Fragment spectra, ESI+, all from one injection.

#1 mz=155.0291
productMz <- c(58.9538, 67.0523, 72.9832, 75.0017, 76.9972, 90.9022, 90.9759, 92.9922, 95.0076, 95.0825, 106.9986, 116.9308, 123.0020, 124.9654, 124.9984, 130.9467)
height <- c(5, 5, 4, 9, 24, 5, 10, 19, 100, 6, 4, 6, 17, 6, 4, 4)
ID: Precursor loses CH4O to 123.0020, C2H4O2 to 95.0076. RT 13.5 min.

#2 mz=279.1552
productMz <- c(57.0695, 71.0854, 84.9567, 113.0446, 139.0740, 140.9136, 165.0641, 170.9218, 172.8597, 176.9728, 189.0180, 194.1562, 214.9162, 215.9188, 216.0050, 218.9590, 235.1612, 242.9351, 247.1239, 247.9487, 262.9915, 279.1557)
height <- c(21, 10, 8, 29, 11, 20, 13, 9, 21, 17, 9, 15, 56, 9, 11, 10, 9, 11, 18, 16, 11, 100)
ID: Unknown. RT 13.5 min.

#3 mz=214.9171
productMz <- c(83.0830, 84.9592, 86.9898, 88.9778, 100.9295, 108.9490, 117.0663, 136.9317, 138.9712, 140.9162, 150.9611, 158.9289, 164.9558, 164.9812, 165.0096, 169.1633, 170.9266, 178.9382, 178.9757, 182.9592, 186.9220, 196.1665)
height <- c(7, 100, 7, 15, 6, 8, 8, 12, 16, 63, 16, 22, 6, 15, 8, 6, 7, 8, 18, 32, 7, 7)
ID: Reads as inorganic or metal-containing ion. A better scan would help confirm this. RT 13.2 min.

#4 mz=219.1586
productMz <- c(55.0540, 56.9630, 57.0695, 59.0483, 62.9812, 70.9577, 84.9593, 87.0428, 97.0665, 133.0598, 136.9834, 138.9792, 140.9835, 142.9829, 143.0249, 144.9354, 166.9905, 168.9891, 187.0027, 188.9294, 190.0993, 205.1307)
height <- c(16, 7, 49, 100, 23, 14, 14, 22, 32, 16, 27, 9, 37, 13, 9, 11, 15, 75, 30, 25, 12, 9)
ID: Fragments: 97.0665 C6H9O+, 59.0483 C3H7O+, 57.0695 C4H9+. Ion formula probably C11H23O4+. Some main peaks are unassigned, so the spectrum may be mixed. RT 13.5 min.

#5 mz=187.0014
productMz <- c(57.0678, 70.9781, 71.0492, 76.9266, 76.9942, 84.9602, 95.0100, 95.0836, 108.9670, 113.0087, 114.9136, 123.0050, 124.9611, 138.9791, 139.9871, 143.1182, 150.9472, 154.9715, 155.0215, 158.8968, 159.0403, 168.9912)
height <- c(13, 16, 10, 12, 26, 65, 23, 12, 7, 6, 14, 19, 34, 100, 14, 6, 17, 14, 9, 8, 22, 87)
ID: Precursor loses H2O to 168.9912. Ion formula probably C3H8O7P+. A better scan would help confirm this. Some main peaks are unassigned, so the spectrum may be mixed. RT 13.4 min.

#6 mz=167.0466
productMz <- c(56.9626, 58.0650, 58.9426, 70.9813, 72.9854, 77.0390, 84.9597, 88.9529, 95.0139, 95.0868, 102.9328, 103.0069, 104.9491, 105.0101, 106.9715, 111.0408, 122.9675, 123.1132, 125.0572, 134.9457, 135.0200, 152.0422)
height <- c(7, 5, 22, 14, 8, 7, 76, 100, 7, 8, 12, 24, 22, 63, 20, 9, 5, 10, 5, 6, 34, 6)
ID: Precursor loses CH4O to 135.0200. RT 13.3 min.

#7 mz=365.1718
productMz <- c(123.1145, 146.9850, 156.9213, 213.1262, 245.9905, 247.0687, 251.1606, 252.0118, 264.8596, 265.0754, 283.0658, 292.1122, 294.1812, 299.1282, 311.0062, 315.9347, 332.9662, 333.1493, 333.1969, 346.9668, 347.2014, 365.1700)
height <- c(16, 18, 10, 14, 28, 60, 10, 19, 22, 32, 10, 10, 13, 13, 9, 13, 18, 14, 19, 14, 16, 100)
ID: Ion formula probably C14H31NaO7P+. This spectrum alone may not be enough to confirm it. RT 13.5 min.

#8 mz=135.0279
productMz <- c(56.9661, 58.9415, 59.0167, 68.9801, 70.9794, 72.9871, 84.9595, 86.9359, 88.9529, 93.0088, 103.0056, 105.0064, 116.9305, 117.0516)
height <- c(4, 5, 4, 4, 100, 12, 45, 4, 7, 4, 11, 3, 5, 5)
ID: Reads as inorganic or metal-containing ion. RT 13.3 min.

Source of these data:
Mass spectrometer: 6545 Q-TOF LC/MS
Run type: blank
Project: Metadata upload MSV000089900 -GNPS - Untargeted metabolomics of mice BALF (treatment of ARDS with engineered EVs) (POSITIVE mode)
